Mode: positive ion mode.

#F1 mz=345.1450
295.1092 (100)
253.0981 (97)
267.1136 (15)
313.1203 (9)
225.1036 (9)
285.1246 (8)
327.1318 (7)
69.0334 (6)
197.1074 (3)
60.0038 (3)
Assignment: Tentative formulas, best first: C13H26N2NaO5S+, score 0.08. Low-mass fragments fit 69.0334 C4H5O+. Elutes at 468 s.

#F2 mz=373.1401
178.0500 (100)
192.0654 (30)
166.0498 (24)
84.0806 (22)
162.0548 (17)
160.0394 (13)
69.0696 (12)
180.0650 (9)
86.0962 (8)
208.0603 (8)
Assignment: Tentative formulas, best first: C19H21N2O6+, score 0.72. If right, neutral C19H20N2O6, [M+H]+. Under C19H21N2O6+: fragment formulas: 208.0603 C10H10NO4+, 192.0654 C10H10NO3+, 180.0650 C9H10NO3+, 178.0500 C9H8NO3+, 166.0498 C8H8NO3+, 162.0548 C9H8NO2+, 160.0394 C9H6NO2+, 86.0962 C5H12N+, 84.0806 C5H10N+, 69.0696 C5H9+. Elutes at 454 s.

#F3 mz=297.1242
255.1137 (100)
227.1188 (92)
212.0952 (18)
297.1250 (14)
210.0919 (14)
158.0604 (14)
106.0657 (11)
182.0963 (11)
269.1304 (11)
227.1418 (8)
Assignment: Tentative composition C17H17N2O3+. Elutes at 384 s.
Assigned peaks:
m/z 106.0657 C7H8N+
m/z 158.0604 C10H8NO+
m/z 182.0963 C13H12N+
m/z 210.0919 C14H12NO+
m/z 212.0952 C13H12N2O+•
m/z 227.1188 C14H15N2O+
m/z 255.1137 C15H15N2O2+
m/z 297.1250 C17H17N2O3+ precursor

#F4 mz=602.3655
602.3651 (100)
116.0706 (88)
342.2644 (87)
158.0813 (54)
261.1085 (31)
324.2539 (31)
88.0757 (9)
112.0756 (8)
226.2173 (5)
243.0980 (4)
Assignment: Tentative formulas, best first: C29H52N3O10+, score 0.39. Low-mass fragments fit 158.0813 C7H12NO3+, 116.0706 C5H10NO2+, 112.0756 C6H10NO+, 88.0757 C4H10NO+. Elutes at 462 s.

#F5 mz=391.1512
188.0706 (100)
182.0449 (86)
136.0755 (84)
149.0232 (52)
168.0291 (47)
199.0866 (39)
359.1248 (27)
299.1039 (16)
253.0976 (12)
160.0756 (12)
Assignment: Tentative formulas, best first: C19H23N2O7+, score 0.31. Mass differences fit CH4O to 359.1248, C8H13NO5 to 188.0706. Low-mass fragments fit 136.0755 C8H10NO+. Often a marker: 136.0755 (tyrosine immonium); isomers are possible. Elutes at 413 s.

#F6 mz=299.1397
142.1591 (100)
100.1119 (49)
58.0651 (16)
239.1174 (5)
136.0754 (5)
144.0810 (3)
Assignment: Low-mass fragments fit 100.1119 C6H14N+, 58.0651 C3H8N+. Elutes at 491 s.

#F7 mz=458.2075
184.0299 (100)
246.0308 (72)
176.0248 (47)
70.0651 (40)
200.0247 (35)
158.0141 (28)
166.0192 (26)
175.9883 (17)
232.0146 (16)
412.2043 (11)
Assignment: Low-mass fragments fit 70.0651 C4H8N+. Often a marker: 70.0651 (proline immonium); isomers are possible. Elutes at 489 s.

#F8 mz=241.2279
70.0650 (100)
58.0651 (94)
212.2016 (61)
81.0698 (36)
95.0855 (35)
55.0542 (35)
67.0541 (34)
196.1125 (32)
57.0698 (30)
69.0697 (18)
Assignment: Ion C14H29N2O+, likely [M+H]+ of C14H28N2O; structure open. Elutes at 391 s.
Assigned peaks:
m/z 55.0542 C4H7+
m/z 57.0698 C4H9+
m/z 58.0651 C3H8N+
m/z 67.0541 C5H7+
m/z 69.0697 C5H9+
m/z 70.0650 C4H8N+
m/z 81.0698 C6H9+
m/z 95.0855 C7H11+
m/z 212.2016 C13H26NO+

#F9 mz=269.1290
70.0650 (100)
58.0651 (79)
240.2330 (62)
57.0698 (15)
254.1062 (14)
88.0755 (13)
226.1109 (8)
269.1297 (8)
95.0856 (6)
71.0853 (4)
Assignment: Tentative composition C16H17N2O2+. Elutes at 473 s.
Assigned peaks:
m/z 57.0698 C4H9+
m/z 58.0651 C3H8N+
m/z 70.0650 C4H8N+
m/z 71.0853 C5H11+
m/z 88.0755 C4H10NO+
m/z 95.0856 C7H11+
m/z 269.1297 C16H17N2O2+ precursor

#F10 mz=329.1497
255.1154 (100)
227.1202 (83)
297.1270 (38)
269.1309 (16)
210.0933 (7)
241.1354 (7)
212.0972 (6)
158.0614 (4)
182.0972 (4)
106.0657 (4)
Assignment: Tentative composition C18H21N2O4+. This scan alone may not settle the call. Some main peaks are unassigned, so the spectrum may be mixed. Elutes at 448 s.

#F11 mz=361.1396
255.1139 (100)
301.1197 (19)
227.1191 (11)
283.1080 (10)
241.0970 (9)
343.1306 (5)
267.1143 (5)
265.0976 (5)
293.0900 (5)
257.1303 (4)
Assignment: Ion C18H21N2O6+, likely [M+H]+ of C18H20N2O6; structure open. Elutes at 364 s.
Assigned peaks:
m/z 241.0970 C14H13N2O2+
m/z 255.1139 C15H15N2O2+
m/z 265.0976 C16H13N2O2+
m/z 283.1080 C16H15N2O3+

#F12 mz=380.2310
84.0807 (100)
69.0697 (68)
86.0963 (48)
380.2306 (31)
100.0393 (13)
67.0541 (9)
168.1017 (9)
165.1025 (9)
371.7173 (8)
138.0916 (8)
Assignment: Low-mass fragments fit 165.1025 C9H13N2O+, 138.0916 C8H12NO+, 100.0393 C4H6NO2+, 86.0963 C5H12N+, 84.0807 C5H10N+, 69.0697 C5H9+, 67.0541 C5H7+. Often a marker: 86.0963 (leucine or isoleucine immonium), 84.0807 (lysine or pipecolate immonium); isomers are possible. Elutes at 487 s.

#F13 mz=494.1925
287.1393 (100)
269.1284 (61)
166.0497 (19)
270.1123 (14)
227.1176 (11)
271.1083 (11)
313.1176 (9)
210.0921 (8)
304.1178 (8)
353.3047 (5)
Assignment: Tentative formulas, best first: C26H28N3O7+, score 0.60. If right, neutral C26H27N3O7, [M+H]+. Under C26H28N3O7+: assigned ions: 313.1176 C17H17N2O4+, 304.1178 C16H18NO5+, 287.1393 C16H19N2O3+, 271.1083 C15H15N2O3+, 270.1123 C16H16NO3+, 269.1284 C16H17N2O2+, 227.1176 C14H15N2O+, 210.0921 C14H12NO+, 166.0497 C8H8NO3+. Elutes at 405 s.

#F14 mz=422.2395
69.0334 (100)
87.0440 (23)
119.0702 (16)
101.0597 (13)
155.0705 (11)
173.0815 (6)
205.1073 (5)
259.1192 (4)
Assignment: Tentative composition C19H36NO9+. Elutes at 433 s.
Assigned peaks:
m/z 69.0334 C4H5O+
m/z 87.0440 C4H7O2+
m/z 101.0597 C5H9O2+
m/z 119.0702 C5H11O3+
m/z 155.0705 C8H11O3+
m/z 173.0815 C8H13O4+
m/z 205.1073 C9H17O5+

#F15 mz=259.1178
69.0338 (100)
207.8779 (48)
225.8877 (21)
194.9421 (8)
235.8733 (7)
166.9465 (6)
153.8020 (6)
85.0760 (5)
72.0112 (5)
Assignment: Tentative composition C12H19O6+. Elutes at 433 s.
Candidates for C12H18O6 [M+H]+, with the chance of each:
CC=CC(=O)OCC(O)C(O)COC(=O)C=CC: 14%
C=C(C)C(=O)OCC(O)C(O)COC(=O)C(=C)C: 13%
not listed: 73%
Assigned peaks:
m/z 69.0338 C4H5O+

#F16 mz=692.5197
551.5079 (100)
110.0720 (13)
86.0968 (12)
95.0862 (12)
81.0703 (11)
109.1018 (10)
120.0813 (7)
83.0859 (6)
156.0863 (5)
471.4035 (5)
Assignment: Low-mass fragments fit 120.0813 C8H10N+, 109.1018 C8H13+, 95.0862 C7H11+, 86.0968 C5H12N+, 83.0859 C6H11+, 81.0703 C6H9+. Elutes at 342 s.

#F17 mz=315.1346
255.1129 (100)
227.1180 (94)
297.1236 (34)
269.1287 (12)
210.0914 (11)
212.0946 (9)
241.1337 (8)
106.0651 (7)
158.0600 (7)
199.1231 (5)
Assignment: [M+H]+ of C17H18N2O4; a weak lead is C=CC1=C(C)C(=O)NC1=Cc1[nH]c(C=O)c(CCC(=O)O)c1C or something close to it. Class: Tetrapyrroles and derivatives. Elutes at 383 s.
Candidates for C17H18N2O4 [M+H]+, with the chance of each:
C=CC1=C(C)C(=O)NC1=Cc1[nH]c(C=O)c(CCC(=O)O)c1C: 23%
C=CC1=C(C)C(=Cc2[nH]c(C=O)c(CCC(=O)O)c2C)NC1=O: 23%
not listed: 54%
Assigned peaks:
m/z 106.0651 C7H8N+
m/z 158.0600 C10H8NO+
m/z 199.1231 C13H15N2+
m/z 210.0914 C14H12NO+
m/z 227.1180 C14H15N2O+
m/z 241.1337 C15H17N2O+
m/z 255.1129 C15H15N2O2+
m/z 269.1287 C16H17N2O2+
m/z 297.1236 C17H17N2O3+

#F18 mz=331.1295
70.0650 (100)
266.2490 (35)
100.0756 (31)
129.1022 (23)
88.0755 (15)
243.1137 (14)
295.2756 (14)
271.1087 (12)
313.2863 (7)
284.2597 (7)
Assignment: Mass differences fit C2H4O2 to 271.1087. Low-mass fragments fit 129.1022 C6H13N2O+, 100.0756 C5H10NO+, 88.0755 C4H10NO+, 70.0650 C4H8N+. Often a marker: 70.0650 (proline immonium); isomers are possible. Elutes at 488 s.

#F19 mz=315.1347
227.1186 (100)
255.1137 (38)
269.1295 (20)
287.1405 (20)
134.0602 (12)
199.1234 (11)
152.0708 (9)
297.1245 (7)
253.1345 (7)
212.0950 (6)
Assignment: [M+H]+ of C17H18N2O4; a weak lead is C=CC1=C(C)C(=O)NC1=Cc1[nH]c(C=O)c(CCC(=O)O)c1C or something close to it. Class: Tetrapyrroles and derivatives. Elutes at 350 s.
Candidates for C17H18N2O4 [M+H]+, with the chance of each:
C=CC1=C(C)C(=O)NC1=Cc1[nH]c(C=O)c(CCC(=O)O)c1C: 23%
C=CC1=C(C)C(=Cc2[nH]c(C=O)c(CCC(=O)O)c2C)NC1=O: 23%
not listed: 54%
Assigned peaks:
m/z 134.0602 C8H8NO+
m/z 152.0708 C8H10NO2+
m/z 199.1234 C13H15N2+
m/z 227.1186 C14H15N2O+
m/z 253.1345 C16H17N2O+
m/z 255.1137 C15H15N2O2+
m/z 269.1295 C16H17N2O2+
m/z 297.1245 C17H17N2O3+

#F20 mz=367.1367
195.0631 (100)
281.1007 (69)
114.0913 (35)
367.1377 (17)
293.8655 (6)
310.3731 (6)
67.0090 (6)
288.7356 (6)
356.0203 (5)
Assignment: Tentative composition C16H24NaO8+. Elutes at 465 s.
Assigned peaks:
m/z 195.0631 C8H12NaO4+
m/z 367.1377 C16H24NaO8+ precursor

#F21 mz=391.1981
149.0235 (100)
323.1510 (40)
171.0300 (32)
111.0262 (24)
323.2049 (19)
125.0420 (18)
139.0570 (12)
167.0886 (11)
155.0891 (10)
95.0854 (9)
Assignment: Tentative formulas, best first: C19H35O4S2+, score 0.09. Low-mass fragments fit 95.0854 C7H11+. Elutes at 479 s.

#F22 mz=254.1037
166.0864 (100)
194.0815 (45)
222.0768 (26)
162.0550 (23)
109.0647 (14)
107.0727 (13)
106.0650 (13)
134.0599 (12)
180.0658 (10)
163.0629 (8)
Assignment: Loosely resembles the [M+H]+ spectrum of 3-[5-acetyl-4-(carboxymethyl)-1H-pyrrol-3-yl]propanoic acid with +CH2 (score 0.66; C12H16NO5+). Tentative formulas, best first: C12H16NO5+, score 0.53. Under C12H16NO5+: fragment formulas: 222.0768 C11H12NO4+, 194.0815 C10H12NO3+, 180.0658 C9H10NO3+, 166.0864 C9H12NO2+, 162.0550 C9H8NO2+, 134.0599 C8H8NO+, 109.0647 C7H9O+, 106.0650 C7H8N+. Mass differences fit CH4O to 222.0768, C2H4O2 to 194.0815. Elutes at 430 s.

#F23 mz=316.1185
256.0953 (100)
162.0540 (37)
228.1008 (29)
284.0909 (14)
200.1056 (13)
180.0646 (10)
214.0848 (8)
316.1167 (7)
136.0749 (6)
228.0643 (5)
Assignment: Ion formula C17H18NO5+; adduct and structure open. Elutes at 369 s.

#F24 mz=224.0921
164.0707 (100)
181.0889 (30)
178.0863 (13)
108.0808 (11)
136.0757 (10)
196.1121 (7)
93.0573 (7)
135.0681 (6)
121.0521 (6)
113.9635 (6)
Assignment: Ion C11H14NO4+, likely [M+H]+ of C11H13NO4; structure open. Elutes at 370 s.
Assigned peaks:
m/z 108.0808 C7H10N+
m/z 136.0757 C8H10NO+
m/z 164.0707 C9H10NO2+
m/z 178.0863 C10H12NO2+

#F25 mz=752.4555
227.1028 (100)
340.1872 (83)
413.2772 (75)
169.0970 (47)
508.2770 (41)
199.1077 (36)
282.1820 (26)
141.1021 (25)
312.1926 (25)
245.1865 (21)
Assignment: Tentative composition C36H62N7O10+. Elutes at 359 s.
Assigned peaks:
m/z 141.1021 C7H13N2O+
m/z 169.0970 C8H13N2O2+
m/z 199.1077 C9H15N2O3+
m/z 245.1865 C12H25N2O3+
m/z 282.1820 C14H24N3O3+
m/z 508.2770 C24H38N5O7+

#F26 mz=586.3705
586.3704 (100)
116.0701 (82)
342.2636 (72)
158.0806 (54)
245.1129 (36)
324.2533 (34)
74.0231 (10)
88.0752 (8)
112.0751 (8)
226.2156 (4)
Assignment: Tentative formulas, best first: C29H52N3O9+, score 0.36. Low-mass fragments fit 116.0701 C5H10NO2+, 88.0752 C4H10NO+, 74.0231 C2H4NO2+. Elutes at 465 s.

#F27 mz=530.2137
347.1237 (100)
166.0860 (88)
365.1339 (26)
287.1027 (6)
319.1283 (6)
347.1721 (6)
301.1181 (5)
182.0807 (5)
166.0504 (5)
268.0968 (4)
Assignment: Tentative formulas, best first: C26H32N3O9+, score 0.36. Elutes at 337 s.

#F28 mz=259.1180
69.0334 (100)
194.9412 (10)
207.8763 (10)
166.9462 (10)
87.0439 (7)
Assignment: Tentative composition C12H19O6+. Elutes at 355 s.
Candidates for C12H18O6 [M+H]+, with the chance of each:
CC=CC(=O)OCC(O)C(O)COC(=O)C=CC: 11%
C=C(C)C(=O)OCC(O)C(O)COC(=O)C(=C)C: 11%
not listed: 78%
Assigned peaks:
m/z 69.0334 C4H5O+
m/z 87.0439 C4H7O2+

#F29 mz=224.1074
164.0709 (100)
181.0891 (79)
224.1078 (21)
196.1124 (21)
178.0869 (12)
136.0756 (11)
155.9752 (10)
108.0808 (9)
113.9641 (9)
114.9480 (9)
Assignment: Tentative composition C15H14NO+. Elutes at 370 s.

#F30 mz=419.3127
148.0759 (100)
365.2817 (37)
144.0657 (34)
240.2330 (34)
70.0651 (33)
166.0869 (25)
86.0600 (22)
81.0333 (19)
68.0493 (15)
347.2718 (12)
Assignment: Low-mass fragments fit 166.0869 C9H12NO2+, 144.0657 C6H10NO3+, 86.0600 C4H8NO+, 81.0333 C5H5O+, 70.0651 C4H8N+, 68.0493 C4H6N+. Often a marker: 70.0651 (proline immonium); isomers are possible. Elutes at 466 s.

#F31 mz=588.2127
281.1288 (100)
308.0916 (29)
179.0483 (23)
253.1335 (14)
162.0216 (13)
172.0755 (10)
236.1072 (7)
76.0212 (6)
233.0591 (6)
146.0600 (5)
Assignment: Tentative composition C27H34N5O8S+. Class: Carboxylic acids and derivatives. Elutes at 363 s.
Assigned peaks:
m/z 76.0212 C2H6NS+
m/z 146.0600 C9H8NO+
m/z 162.0216 C5H8NO3S+
m/z 172.0755 C11H10NO+

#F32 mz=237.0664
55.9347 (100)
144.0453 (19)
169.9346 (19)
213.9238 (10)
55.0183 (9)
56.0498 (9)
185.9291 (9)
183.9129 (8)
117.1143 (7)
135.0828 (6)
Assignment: Low-mass fragments fit 56.0498 C3H6N+, 55.0183 C3H3O+. Elutes at 331 s.

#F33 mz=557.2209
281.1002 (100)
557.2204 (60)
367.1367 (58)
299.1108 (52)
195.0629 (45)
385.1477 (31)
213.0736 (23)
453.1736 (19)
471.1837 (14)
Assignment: Likely CC(O)CC(=O)OC(C)CC(=O)OC(C)CC(=O)OC(C)CC(=O)OC(C)CC(=O)OC(C)CC(=O)O (C24H38O13, [M+Na]+). Class: Carboxylic acids and derivatives. Elutes at 461 s.
Candidates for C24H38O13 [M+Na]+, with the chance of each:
CC(O)CC(=O)OC(C)CC(=O)OC(C)CC(=O)OC(C)CC(=O)OC(C)CC(=O)OC(C)CC(=O)O: 79%
not listed: 21%
Assigned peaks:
m/z 195.0629 C8H12NaO4+
m/z 213.0736 C8H14NaO5+
m/z 281.1002 C12H18NaO6+
m/z 299.1108 C12H20NaO7+
m/z 367.1367 C16H24NaO8+
m/z 557.2204 C24H38NaO13+ precursor

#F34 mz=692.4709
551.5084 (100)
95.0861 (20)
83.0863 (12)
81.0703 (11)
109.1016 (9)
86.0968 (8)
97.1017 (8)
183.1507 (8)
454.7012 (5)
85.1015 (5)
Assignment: Tentative composition C35H62N7O7+. Another ion of the same compound would help confirm this. Some main peaks are unassigned, so the spectrum may be mixed. Elutes at 350 s.

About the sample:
Organism or sample type: Burkholderia
MS platform: Orbitrap ID-X
Preparation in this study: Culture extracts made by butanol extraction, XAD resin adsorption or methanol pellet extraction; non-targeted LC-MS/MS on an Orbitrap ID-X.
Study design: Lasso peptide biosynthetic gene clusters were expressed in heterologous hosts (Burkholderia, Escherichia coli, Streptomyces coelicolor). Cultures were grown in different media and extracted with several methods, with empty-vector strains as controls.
This injection: medium: M20; method: Orbitrap ID-X LC-MS/MS; extract: methanol pellet extraction
Data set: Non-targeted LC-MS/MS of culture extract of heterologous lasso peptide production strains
